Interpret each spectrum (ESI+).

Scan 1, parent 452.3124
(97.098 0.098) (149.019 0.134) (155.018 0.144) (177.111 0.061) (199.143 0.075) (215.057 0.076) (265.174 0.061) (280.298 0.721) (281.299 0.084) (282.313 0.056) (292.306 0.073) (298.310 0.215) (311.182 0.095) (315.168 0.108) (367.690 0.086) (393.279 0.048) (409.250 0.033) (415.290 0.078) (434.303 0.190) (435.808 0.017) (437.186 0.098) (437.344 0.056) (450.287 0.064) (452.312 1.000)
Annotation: Tentative composition C22H47NO6P+. It comes off at 371 s.

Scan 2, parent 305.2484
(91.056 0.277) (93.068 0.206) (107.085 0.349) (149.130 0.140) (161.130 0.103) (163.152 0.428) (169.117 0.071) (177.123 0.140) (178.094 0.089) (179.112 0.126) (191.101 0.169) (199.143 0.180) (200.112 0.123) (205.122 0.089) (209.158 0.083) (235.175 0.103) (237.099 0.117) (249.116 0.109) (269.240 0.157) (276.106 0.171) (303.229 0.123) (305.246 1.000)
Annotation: Tentative composition C20H33O2+. It comes off at 372 s.

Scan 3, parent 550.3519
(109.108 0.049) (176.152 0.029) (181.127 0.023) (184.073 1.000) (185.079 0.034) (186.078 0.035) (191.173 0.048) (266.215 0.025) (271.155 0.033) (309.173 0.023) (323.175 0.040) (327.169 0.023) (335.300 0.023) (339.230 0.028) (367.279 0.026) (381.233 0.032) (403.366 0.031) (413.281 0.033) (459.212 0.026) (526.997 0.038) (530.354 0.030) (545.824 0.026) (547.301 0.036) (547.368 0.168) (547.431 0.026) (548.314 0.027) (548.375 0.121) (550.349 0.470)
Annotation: Likely formula C27H52NO8P ([M+H]+, ion C27H53NO8P+). Likely class: Glycerophospholipids. It comes off at 376 s.
Fragment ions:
- 550.349 = precursor
- 184.073 = C5H15NO4P+

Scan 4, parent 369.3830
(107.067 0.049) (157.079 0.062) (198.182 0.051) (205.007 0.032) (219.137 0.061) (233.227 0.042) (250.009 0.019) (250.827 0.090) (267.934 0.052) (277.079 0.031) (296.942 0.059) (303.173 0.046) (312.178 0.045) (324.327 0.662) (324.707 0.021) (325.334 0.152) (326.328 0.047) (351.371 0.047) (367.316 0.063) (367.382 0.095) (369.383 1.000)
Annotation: Likely formula C23H48N2O ([M+H]+, ion C23H49N2O+). It comes off at 379 s.
Fragment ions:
- 369.383 = precursor
- 351.371 = C23H47N2+ (H2O lost)
- 324.327 = C21H42NO+ (C2H7N lost)
Candidates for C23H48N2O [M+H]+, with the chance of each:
- 0.32 Stearamidopropyl dimethylamine, CCCCCCCCCCCCCCCCCC(=O)NCCCN(C)C
- 0.14 N-[3-(dimethylamino)propyl]-16-methylheptadecanamide, CC(C)CCCCCCCCCCCCCCC(=O)NCCCN(C)C
- 0.54 something else

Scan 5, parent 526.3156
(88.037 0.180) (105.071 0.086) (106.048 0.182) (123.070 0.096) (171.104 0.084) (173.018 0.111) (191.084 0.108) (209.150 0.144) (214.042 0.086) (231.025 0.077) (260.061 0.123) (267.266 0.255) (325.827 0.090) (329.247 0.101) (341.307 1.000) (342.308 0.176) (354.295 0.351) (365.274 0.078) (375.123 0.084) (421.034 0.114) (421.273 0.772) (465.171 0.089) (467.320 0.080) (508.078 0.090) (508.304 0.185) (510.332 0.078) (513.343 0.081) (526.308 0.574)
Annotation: Neutral losses: H2O to 508.304. Fragments with one fitting formula: 105.071 C8H9+. It comes off at 380 s.

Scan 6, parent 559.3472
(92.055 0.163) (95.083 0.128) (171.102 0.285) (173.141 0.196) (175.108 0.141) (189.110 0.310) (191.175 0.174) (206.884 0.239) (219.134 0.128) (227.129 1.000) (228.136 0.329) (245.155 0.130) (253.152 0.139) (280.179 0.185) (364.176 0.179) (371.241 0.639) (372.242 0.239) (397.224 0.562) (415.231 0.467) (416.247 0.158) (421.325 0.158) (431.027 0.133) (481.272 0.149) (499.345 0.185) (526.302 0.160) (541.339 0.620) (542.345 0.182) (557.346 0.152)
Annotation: Tentative composition C29H51O10+. This scan alone may not settle the call. It comes off at 380 s.

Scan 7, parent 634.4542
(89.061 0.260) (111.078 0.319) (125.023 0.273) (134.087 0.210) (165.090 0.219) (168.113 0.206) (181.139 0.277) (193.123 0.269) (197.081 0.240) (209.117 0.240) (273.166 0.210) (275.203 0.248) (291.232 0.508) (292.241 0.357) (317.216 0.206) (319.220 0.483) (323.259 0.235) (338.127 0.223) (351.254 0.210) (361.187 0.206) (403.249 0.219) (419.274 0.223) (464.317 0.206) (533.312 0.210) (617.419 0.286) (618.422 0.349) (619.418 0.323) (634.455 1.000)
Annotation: Tentative composition C33H64NO10+. This scan alone may not settle the call. It comes off at 384 s.

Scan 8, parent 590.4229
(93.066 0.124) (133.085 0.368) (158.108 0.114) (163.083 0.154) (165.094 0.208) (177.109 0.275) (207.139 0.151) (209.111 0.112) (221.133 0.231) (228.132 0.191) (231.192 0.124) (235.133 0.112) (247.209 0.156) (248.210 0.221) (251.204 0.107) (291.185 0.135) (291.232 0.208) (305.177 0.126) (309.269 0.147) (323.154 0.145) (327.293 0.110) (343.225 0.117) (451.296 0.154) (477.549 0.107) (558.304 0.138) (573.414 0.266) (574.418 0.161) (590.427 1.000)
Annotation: Composition C31H60NO9+; not identified further. This scan alone may not settle the call. It comes off at 384 s.

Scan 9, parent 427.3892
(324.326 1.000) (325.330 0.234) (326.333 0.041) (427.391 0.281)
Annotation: [M+H]+ of C25H50N2O3; a weak lead is carboxymethyl-dimethyl-[3-(octadecanoylamino)propyl]azanium, CCCCCCCCCCCCCCCCCC(=O)NCCC[N+](C)(C)CC(=O)[O-] or something close to it. It comes off at 386 s.
Fragment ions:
- 427.391 = precursor
- 324.326 = C21H42NO+
Candidates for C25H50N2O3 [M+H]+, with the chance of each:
- 0.69 carboxymethyl-dimethyl-[3-(octadecanoylamino)propyl]azanium, CCCCCCCCCCCCCCCCCC(=O)NCCC[N+](C)(C)CC(=O)[O-]
- 0.06 CC(C)CCCCCCCCCCCCCCC(=O)NCCC[N+](C)(C)CC(=O)[O-]
- 0.25 something else

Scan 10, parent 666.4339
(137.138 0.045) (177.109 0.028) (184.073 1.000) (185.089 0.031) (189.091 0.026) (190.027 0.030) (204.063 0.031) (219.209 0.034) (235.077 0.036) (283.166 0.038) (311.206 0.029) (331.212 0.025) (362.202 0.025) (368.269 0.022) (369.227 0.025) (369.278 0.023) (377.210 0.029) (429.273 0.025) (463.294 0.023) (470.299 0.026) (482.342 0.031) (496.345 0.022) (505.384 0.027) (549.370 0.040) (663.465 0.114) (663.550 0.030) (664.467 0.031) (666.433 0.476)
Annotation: Likely formula C33H64NO10P ([M+H]+, ion C33H65NO10P+). Likely class: Glycerophospholipids. It comes off at 387 s.
Fragment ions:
- 666.433 = precursor
- 549.370 = C32H54O5P+
- 184.073 = C5H15NO4P+

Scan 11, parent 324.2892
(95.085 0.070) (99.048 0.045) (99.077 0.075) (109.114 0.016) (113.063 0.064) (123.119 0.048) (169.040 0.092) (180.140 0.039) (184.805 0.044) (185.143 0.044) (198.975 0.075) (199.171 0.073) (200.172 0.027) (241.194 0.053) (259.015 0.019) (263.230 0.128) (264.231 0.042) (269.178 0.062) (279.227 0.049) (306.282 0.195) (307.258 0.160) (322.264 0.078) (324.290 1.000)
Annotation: Composition C20H38NO2+; not identified further. It comes off at 390 s.

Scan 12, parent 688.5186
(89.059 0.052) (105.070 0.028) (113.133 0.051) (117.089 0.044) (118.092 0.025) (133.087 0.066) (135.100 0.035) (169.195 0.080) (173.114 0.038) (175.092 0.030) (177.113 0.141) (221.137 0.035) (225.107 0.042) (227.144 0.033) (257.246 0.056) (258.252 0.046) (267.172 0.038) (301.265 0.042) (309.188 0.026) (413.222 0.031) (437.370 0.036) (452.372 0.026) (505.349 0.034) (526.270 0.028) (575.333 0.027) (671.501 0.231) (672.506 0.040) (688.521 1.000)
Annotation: Tentative composition C34H74NO12+. It comes off at 392 s.

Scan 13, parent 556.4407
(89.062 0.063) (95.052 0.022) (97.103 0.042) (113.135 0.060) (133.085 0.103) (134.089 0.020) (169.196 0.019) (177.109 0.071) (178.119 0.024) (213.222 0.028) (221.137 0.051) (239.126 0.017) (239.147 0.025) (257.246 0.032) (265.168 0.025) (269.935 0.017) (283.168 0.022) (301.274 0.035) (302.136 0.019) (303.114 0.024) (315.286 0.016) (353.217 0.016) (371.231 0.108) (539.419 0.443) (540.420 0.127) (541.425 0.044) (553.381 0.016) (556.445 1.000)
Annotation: [M+NH4]+ of C28H58O9; a weak lead is Octaethylene glycol monododecyl ether, CCCCCCCCCCCCOCCOCCOCCOCCOCCOCCOCCOCCO or something close to it. It comes off at 394 s.
Fragment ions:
- 556.445 = precursor
- 539.419 = C28H59O9+ (NH3 lost)
- 301.274 = C18H37O3+
- 257.246 = C16H33O2+
- 239.147 = C10H23O6+
- 221.137 = C10H21O5+
- 213.222 = C14H29O+
- 133.085 = C6H13O3+
Candidates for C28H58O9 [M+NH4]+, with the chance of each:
- 0.60 Octaethylene glycol monododecyl ether, CCCCCCCCCCCCOCCOCCOCCOCCOCCOCCOCCOCCO
- 0.40 something else

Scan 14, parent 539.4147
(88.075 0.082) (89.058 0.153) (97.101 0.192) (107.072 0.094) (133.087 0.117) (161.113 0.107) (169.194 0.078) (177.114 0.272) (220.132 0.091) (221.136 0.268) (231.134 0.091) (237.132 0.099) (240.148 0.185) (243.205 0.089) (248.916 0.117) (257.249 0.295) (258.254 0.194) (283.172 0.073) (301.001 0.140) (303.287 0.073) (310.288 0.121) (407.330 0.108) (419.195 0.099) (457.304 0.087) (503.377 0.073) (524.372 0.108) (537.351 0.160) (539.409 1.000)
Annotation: Fragments with one fitting formula: 169.194 C12H25+, 97.101 C7H13+, 88.075 C4H10NO+. It comes off at 395 s.

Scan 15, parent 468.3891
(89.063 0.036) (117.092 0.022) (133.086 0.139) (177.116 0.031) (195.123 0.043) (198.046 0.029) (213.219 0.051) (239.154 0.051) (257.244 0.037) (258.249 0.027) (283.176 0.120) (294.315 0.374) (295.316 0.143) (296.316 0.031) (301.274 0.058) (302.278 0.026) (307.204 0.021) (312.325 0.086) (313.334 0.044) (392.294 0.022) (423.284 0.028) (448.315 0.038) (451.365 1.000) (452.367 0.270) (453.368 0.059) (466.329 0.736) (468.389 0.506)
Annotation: Likely formula C24H50O7 ([M+NH4]+, ion C24H54NO7+). It comes off at 396 s.

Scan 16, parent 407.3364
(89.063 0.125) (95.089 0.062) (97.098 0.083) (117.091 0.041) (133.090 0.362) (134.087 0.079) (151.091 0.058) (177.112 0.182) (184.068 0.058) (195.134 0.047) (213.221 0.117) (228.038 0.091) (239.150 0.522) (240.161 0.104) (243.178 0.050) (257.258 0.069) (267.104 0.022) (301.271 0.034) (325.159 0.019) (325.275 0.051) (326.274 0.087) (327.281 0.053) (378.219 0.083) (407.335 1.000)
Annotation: Likely Laureth-5, CCCCCCCCCCCCOCCOCCOCCOCCOCCO or a close isomer (C22H46O6, [M+H]+). It comes off at 397 s.

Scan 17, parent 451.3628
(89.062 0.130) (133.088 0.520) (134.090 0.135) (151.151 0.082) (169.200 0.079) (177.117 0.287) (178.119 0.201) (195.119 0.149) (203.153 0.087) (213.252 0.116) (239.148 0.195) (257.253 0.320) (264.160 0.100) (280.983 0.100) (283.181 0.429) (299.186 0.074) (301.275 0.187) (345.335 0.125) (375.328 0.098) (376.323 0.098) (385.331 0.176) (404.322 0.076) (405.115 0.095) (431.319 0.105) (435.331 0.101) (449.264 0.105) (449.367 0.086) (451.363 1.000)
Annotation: Likely formula C24H50O7 ([M+H]+, ion C24H51O7+). It comes off at 397 s.

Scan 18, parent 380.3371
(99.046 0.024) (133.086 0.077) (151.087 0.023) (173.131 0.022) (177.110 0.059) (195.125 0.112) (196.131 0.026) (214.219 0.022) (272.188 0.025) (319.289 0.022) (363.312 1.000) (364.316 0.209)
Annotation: Likely 3,6,9,12-Tetraoxatetracosan-1-ol, CCCCCCCCCCCCOCCOCCOCCOCCO or a close isomer (C20H42O5, [M+NH4]+). This scan alone may not settle the call. It comes off at 398 s.
Fragment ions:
- 363.312 = C20H43O5+ (NH3 lost)
Candidates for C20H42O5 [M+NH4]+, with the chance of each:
- 0.76 3,6,9,12-Tetraoxatetracosan-1-ol, CCCCCCCCCCCCOCCOCCOCCOCCO
- 0.24 something else

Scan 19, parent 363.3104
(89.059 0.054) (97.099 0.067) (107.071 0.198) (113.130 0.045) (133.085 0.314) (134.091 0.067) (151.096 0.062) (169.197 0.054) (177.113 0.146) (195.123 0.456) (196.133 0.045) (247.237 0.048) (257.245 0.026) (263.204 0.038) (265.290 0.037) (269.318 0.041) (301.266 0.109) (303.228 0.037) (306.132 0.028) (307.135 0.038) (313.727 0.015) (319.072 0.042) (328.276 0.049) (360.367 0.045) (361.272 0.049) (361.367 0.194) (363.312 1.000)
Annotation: [M+H]+ of C20H42O5; a weak lead is 3,6,9,12-Tetraoxatetracosan-1-ol, CCCCCCCCCCCCOCCOCCOCCOCCO or something close to it. Likely class: Organooxygen compounds. It comes off at 398 s.
Fragment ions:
- 363.312 = precursor
- 265.290 = C19H37+ (CH6O5 lost)
- 195.123 = C8H19O5+
- 151.096 = C6H15O4+
- 107.071 = C4H11O3+
Candidates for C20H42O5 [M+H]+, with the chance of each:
- 0.15 3,6,9,12-Tetraoxatetracosan-1-ol, CCCCCCCCCCCCOCCOCCOCCOCCO
- 0.04 2-[2-[2-[2-(3-methylundecoxy)ethoxy]ethoxy]ethoxy]ethanol, CCCCCCCCC(C)CCOCCOCCOCCOCCO
- 0.81 something else

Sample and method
Source: Homo sapiens
MS platform: maXis
Preparation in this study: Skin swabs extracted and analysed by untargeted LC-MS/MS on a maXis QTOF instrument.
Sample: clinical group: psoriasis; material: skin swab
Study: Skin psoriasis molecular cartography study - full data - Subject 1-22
